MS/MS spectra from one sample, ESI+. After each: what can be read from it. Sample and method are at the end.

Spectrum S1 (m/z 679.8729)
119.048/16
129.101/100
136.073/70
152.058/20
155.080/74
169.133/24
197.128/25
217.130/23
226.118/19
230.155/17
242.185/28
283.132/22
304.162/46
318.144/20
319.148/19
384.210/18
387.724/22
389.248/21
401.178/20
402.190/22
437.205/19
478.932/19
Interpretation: No confident match or formula. tR 4.6 min.

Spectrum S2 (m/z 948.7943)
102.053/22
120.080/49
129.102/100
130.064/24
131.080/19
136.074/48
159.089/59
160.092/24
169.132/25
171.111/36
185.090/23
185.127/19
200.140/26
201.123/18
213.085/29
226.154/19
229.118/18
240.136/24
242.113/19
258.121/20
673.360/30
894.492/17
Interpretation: Low-mass fragments fit 131.080 C5H11N2O2+, 120.080 C8H10N+. Often a marker: 120.080 (phenylalanine immonium); isomers are possible. tR 7.1 min.

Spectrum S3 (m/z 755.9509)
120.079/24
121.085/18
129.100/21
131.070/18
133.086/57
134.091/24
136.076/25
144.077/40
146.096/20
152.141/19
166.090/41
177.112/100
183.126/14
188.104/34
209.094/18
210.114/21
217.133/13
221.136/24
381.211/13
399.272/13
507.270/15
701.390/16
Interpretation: Low-mass fragments fit 146.096 C10H12N+, 121.085 C5H13O3+. tR 5.3 min.

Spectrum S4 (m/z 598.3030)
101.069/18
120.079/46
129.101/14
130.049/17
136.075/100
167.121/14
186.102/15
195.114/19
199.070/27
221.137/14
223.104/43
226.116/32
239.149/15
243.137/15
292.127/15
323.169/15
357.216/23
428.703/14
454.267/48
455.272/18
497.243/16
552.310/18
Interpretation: Low-mass fragments fit 101.069 C4H9N2O+. tR 4.2 min.

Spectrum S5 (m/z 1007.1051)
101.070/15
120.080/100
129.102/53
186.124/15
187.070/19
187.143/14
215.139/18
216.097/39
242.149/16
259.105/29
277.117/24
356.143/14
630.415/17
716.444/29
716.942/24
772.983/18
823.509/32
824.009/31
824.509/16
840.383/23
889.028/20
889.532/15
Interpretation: Low-mass fragments fit 101.070 C4H9N2O+. tR 6.7 min.

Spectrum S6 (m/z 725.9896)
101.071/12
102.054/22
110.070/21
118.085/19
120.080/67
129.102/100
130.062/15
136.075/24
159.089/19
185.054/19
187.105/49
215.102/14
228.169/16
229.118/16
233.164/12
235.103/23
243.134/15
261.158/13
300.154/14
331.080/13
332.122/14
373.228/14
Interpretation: Low-mass fragments fit 120.080 C8H10N+, 118.085 C5H12NO2+, 102.054 C4H8NO2+, 101.071 C4H9N2O+. Often a marker: 120.080 (phenylalanine immonium); isomers are possible. tR 6.5 min.

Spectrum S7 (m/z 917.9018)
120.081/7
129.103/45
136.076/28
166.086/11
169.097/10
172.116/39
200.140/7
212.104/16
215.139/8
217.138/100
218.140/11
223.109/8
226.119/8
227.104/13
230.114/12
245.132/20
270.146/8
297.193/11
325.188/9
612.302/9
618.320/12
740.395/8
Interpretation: Low-mass fragments fit 120.081 C8H10N+. tR 5.3 min.

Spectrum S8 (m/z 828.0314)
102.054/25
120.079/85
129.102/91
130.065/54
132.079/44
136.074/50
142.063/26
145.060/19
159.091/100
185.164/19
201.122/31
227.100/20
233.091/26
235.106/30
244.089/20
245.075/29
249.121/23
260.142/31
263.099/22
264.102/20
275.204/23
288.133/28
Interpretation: Low-mass fragments fit 145.060 C5H9N2O3+, 130.065 C9H8N+, 102.054 C4H8NO2+. Often a marker: 130.065 (indole methylene); isomers are possible. tR 6.0 min.

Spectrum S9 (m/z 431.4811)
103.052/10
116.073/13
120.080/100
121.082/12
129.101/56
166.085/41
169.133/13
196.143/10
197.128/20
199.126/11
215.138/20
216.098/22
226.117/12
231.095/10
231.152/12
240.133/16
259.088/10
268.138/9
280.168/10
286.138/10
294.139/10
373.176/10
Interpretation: Unknown. tR 3.8 min.

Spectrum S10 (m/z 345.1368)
133.085/2
151.081/2
165.069/32 [C13H9+]
166.077/47
166.123/2
167.079/9
193.073/5 [C7H14ClN2O2+]
199.035/3
201.046/100 [C13H10Cl+ (*C(c1ccccc1)c1ccc(Cl)cc1)]
202.048/15
203.042/30
203.077/4
203.108/2
208.042/2
Interpretation: Likely De(carboxymethoxy) cetirizine acetic acid, O=C(O)CN1CCN(C(c2ccccc2)c2ccc(Cl)cc2)CC1 (C19H21ClN2O2, [M+H]+). Likely class: Benzene and substituted derivatives. tR 5.9 min.
Chance of each structure for C19H21ClN2O2 [M+H]+: De(carboxymethoxy) cetirizine acetic acid, O=C(O)CN1CCN(C(c2ccccc2)c2ccc(Cl)cc2)CC1: 77%; not listed: 23%

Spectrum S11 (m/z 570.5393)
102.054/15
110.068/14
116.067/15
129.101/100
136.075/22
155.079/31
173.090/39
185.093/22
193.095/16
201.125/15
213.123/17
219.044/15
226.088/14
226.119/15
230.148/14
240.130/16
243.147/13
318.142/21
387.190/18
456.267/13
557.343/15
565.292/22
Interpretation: Low-mass fragments fit 102.054 C4H8NO2+. tR 4.6 min.

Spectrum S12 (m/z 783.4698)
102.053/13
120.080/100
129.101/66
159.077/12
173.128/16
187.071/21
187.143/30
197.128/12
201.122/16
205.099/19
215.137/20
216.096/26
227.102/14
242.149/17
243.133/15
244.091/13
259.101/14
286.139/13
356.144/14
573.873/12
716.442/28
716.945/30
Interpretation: Low-mass fragments fit 102.053 C4H8NO2+. tR 6.7 min.

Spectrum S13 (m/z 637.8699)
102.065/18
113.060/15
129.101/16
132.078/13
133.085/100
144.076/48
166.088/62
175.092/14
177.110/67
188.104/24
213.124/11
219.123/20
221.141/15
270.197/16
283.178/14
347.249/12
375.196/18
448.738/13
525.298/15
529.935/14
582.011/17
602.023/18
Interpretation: Low-mass fragments fit 113.060 C6H9O2+, 102.065 C3H8N3O+. tR 5.1 min.

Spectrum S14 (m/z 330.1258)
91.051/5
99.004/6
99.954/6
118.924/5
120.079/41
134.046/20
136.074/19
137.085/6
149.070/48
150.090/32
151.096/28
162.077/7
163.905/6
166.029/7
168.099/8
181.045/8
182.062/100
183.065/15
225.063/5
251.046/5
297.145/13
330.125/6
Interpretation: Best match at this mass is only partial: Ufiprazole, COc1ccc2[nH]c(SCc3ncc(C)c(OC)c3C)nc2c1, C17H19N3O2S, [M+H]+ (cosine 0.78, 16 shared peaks). tR 4.4 min.

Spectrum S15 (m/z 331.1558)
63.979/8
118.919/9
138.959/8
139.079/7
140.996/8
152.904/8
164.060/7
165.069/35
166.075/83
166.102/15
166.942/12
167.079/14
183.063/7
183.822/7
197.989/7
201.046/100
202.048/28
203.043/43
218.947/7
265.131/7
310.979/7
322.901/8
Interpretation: Tentatively 2-[4-[(4-chlorophenyl)-phenylmethyl]piperazin-1-yl]ethanol, OCCN1CCN(C(c2ccccc2)c2ccc(Cl)cc2)CC1 or a related isomer (C19H23ClN2O, [M+H]+). Much of the strong signal is not assigned to this ion. tR 5.9 min.

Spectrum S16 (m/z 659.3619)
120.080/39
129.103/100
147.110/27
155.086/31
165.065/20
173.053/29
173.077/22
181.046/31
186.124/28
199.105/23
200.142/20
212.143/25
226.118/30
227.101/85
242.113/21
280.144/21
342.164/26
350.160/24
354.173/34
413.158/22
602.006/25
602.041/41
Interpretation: Low-mass fragments fit 155.086 C12H11+, 129.103 C6H13N2O+. tR 4.7 min.

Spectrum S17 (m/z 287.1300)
165.069/50 [C13H9+]
166.077/92
167.080/13
183.079/3
193.076/4 [C12H14Cl+ (loss of C5H6N2)]
201.046/100 [C13H10Cl+ (*C(c1ccccc1)c1ccc(Cl)cc1)]
202.050/16
203.043/29
204.048/2
Interpretation: Likely 1-[(4-Chlorophenyl)phenylmethyl]piperazine, Clc1ccc(C(c2ccccc2)N2CCNCC2)cc1 (C17H19ClN2, [M+H]+). Likely class: Benzene and substituted derivatives. tR 5.9 min.
Chance of each structure for C17H19ClN2 [M+H]+: 1-[(4-Chlorophenyl)phenylmethyl]piperazine, Clc1ccc(C(c2ccccc2)N2CCNCC2)cc1: 86%; not listed: 14%

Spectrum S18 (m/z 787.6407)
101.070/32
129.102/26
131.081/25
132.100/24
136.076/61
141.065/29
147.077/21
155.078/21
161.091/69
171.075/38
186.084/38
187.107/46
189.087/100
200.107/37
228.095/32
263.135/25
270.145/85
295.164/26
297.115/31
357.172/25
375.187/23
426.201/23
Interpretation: Low-mass fragments fit 161.091 C6H13N2O3+, 101.070 C4H9N2O+. tR 4.4 min.

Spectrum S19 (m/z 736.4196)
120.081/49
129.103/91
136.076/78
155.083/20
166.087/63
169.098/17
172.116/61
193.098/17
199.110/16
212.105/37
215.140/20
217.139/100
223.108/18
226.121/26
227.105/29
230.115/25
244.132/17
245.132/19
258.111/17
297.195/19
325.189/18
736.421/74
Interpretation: Low-mass fragments fit 136.076 C8H10NO+, 120.081 C8H10N+. Often a marker: 136.076 (tyrosine immonium), 120.081 (phenylalanine immonium); isomers are possible. tR 5.3 min.

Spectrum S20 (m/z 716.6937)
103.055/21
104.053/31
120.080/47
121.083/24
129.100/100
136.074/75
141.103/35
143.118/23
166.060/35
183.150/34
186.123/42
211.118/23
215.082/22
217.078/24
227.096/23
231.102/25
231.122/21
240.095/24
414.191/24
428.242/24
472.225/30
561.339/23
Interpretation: Low-mass fragments fit 141.103 C7H13N2O+. tR 6.6 min.

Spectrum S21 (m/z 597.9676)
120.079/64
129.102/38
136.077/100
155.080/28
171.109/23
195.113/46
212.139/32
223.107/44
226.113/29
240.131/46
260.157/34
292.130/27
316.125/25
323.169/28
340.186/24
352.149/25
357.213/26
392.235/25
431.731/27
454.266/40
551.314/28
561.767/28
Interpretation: Low-mass fragments fit 136.077 C8H10NO+. Often a marker: 136.077 (tyrosine immonium); isomers are possible. tR 4.3 min.

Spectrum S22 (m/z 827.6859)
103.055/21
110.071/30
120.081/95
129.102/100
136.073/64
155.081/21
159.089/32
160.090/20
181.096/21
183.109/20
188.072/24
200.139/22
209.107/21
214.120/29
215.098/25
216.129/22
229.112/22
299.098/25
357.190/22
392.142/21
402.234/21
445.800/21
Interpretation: Low-mass fragments fit 120.081 C8H10N+. Often a marker: 120.081 (phenylalanine immonium); isomers are possible. tR 6.3 min.

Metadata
Organism or sample type: Homo sapiens
Mass spectrometer: maXis
Study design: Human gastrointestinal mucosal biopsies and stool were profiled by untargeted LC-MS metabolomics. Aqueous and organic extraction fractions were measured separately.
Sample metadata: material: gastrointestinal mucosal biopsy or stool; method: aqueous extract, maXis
Data set: Human dataset
Keywords: Human, Gastrointestinal tract
Repository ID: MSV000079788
